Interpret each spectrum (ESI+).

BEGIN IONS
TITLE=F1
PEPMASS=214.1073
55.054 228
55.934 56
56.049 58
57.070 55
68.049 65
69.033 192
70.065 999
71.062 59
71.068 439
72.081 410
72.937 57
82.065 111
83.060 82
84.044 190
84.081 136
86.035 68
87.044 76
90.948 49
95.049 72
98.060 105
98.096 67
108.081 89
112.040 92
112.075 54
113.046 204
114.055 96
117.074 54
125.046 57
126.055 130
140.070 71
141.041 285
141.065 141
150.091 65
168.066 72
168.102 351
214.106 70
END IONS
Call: Ion C10H16NO4+, likely [M+H]+ of C10H15NO4; structure open. Retention time: 1.1 min.
Peak formulas, by exact mass: 55.054 C4H7+; 56.049 C3H6N+; 57.070 C4H9+; 68.049 C4H6N+; 69.033 C4H5O+; 70.065 C4H8N+; 72.081 C4H10N+; 82.065 C5H8N+; 84.044 C4H6NO+; 84.081 C5H10N+; 87.044 C4H7O2+; 95.049 C6H7O+; 98.060 C5H8NO+; 98.096 C6H12N+; 108.081 C7H10N+; 112.040 C5H6NO2+; 112.075 C6H10NO+; 114.055 C5H8NO2+; 126.055 C6H8NO2+; 140.070 C7H10NO2+; 150.091 C9H12NO+; 168.066 C8H10NO3+; 168.102 C9H14NO2+; 214.106 C10H16NO4+ precursor

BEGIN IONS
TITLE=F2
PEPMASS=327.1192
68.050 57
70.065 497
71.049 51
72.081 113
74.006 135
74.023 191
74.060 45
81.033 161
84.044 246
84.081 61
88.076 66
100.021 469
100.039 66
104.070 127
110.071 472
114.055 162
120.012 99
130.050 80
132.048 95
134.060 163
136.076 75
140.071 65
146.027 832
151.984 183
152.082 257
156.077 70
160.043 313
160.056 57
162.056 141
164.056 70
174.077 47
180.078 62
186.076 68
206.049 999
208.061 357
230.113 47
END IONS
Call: Small ions: 140.071 C7H10NO2+, 136.076 C8H10NO+, 130.050 C5H8NO3+, 114.055 C5H8NO2+, 110.071 C5H8N3+, 104.070 C4H10NO2+, 100.039 C4H6NO2+, 88.076 C4H10NO+, 84.081 C5H10N+, 84.044 C4H6NO+, 81.033 C5H5O+, 74.023 C2H4NO2+, 72.081 C4H10N+, 71.049 C4H7O+, 70.065 C4H8N+, 68.050 C4H6N+. Possible markers: 110.071 (histidine immonium), 84.044 (glutamate or glutamine fragment), 70.065 (proline immonium). Formula: undetermined. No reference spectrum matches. Retention time: 1.1 min.

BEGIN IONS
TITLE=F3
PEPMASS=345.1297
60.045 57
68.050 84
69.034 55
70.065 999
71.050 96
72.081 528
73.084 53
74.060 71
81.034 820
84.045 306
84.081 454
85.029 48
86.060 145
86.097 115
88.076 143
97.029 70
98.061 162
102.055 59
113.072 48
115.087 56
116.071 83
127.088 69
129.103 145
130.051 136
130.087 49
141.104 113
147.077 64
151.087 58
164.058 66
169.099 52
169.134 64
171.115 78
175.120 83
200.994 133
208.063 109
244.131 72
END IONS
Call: Tentatively Acetaminophen glucuronide, CC(=O)Nc1ccc(OC2OC(C(=O)O)C(O)C(O)C2O)cc1 or a related isomer (C14H17NO8, [M+NH4]+). The call may need more than this one scan. Retention time: 1.1 min.
Structure candidates for C14H17NO8 [M+NH4]+, most likely first: Acetaminophen glucuronide, CC(=O)Nc1ccc(OC2OC(C(=O)O)C(O)C(O)C2O)cc1, p=0.53; none of these, p=0.47
Peak formulas, by exact mass: 60.045 C2H6NO+; 68.050 C4H6N+; 69.034 C4H5O+; 70.065 C4H8N+; 71.050 C4H7O+; 72.081 C4H10N+; 74.060 C3H8NO+; 81.034 C5H5O+; 84.045 C4H6NO+; 84.081 C5H10N+; 85.029 C4H5O2+; 86.060 C4H8NO+; 86.097 C5H12N+; 88.076 C4H10NO+; 97.029 C5H5O2+; 98.061 C5H8NO+; 102.055 C4H8NO2+; 113.072 C5H9N2O+; 115.087 C5H11N2O+; 116.071 C5H10NO2+; 129.103 C6H13N2O+; 130.051 C5H8NO3+; 147.077 C5H11N2O3+; 151.087 C8H11N2O+; 169.134 C9H17N2O+; 208.063 C13H8N2O+•

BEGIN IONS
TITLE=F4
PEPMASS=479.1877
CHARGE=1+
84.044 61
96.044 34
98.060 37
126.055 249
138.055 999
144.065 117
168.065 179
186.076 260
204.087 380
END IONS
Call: [M+H-H2O]+ of C19H32N2O13; probably (NAG)(NAM)-None, CC(=O)NC1C(OC2C(CO)OC(O)C(NC(C)=O)C2OC(C)C(=O)O)OC(CO)C(O)C1O or a near isomer. Likely class: Organooxygen compounds. Retention time: 1.1 min.
Structure candidates, most likely first: (NAG)(NAM)-None, CC(=O)NC1C(OC2C(CO)OC(O)C(NC(C)=O)C2OC(C)C(=O)O)OC(CO)C(O)C1O as [M+H-H2O]+, p=0.48; (NAG)(anNAM)-None, CC(=O)NC1C(OC2C3COC(O3)C(NC(C)=O)C2OC(C)C(=O)O)OC(CO)C(O)C1O as [M+H]+, p=0.07; beta-MurNAc-(1->4)-GlcpNAc, CC(=O)NC1C(O)OC(CO)C(OC2OC(CO)C(O)C(OC(C)C(=O)O)C2NC(C)=O)C1O as [M+H-H2O]+, p=0.07; CC(=O)NC1C(OC(=O)C(C)OC2C(O)C(CO)OC(O)C2NC(C)=O)OC(CO)C(O)C1O as [M+H-H2O]+, p=0.03; none of these, p=0.35
Peak formulas, by exact mass: 84.044 C4H6NO+; 126.055 C6H8NO2+; 138.055 C7H8NO2+; 144.065 C6H10NO3+; 168.065 C8H10NO3+; 186.076 C8H12NO4+; 204.087 C8H14NO5+

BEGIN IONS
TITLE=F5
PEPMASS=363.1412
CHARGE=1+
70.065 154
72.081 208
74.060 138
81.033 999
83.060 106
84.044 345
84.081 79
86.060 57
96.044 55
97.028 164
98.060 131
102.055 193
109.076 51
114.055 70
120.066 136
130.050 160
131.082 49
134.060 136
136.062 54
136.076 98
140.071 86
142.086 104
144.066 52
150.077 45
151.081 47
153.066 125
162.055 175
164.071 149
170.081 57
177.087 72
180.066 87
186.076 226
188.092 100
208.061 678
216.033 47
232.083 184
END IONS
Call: Small ions: 170.081 C8H12NO3+, 153.066 C7H9N2O2+, 142.086 C7H12NO2+, 140.071 C7H10NO2+, 136.076 C8H10NO+, 136.062 C5H6N5+, 130.050 C5H8NO3+, 120.066 C4H10NO3+, 114.055 C5H8NO2+, 109.076 C6H9N2+, 102.055 C4H8NO2+, 98.060 C5H8NO+, 97.028 C5H5O2+, 86.060 C4H8NO+, 84.081 C5H10N+, 84.044 C4H6NO+, 83.060 C4H7N2+, 81.033 C5H5O+, 74.060 C3H8NO+, 72.081 C4H10N+, 70.065 C4H8N+. Possible markers: 84.044 (glutamate or glutamine fragment), 70.065 (proline immonium). Candidate ion formulas, none certain: C14H23N2O9+ 0.47. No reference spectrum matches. Retention time: 1.1 min.

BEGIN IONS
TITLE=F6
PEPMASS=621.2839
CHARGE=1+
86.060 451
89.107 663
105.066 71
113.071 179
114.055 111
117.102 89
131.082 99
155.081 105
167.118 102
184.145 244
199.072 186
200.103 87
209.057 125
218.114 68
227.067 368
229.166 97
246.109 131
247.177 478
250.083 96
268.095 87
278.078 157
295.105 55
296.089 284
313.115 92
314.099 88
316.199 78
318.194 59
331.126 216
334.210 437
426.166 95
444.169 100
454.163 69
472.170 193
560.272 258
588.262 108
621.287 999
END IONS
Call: Small ions: 167.118 C9H15N2O+, 131.082 C5H11N2O2+, 117.102 C5H13N2O+, 114.055 C5H8NO2+, 113.071 C5H9N2O+, 105.066 C3H9N2O2+, 89.107 C4H13N2+, 86.060 C4H8NO+. Formula: undetermined. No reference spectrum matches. Retention time: 1.1 min.

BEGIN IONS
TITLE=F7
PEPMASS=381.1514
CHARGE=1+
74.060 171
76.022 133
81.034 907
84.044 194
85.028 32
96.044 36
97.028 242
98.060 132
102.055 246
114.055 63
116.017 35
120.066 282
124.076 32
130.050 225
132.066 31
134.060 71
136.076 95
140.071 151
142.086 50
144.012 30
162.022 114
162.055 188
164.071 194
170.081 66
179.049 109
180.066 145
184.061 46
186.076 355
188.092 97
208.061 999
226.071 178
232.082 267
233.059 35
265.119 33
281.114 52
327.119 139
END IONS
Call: Mass differences fit 3 H2O to 327.119. Small ions: 170.081 C8H12NO3+, 140.071 C7H10NO2+, 136.076 C8H10NO+, 130.050 C5H8NO3+, 120.066 C4H10NO3+, 114.055 C5H8NO2+, 102.055 C4H8NO2+, 98.060 C5H8NO+, 97.028 C5H5O2+, 84.044 C4H6NO+, 81.034 C5H5O+, 74.060 C3H8NO+. Possible markers: 84.044 (glutamate or glutamine fragment). Formula: undetermined. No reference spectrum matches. Retention time: 1.1 min.

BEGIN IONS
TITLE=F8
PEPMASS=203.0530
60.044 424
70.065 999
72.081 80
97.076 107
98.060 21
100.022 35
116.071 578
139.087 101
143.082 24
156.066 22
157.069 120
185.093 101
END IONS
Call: Small ions: 60.044 C2H6NO+. Formula: undetermined. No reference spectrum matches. Retention time: 1.1 min.

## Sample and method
Species: Burkholderia
Acquired on: Orbitrap ID-X
This injection: medium: M9; extract: methanol pellet extraction; method: Orbitrap ID-X LC-MS/MS
Title: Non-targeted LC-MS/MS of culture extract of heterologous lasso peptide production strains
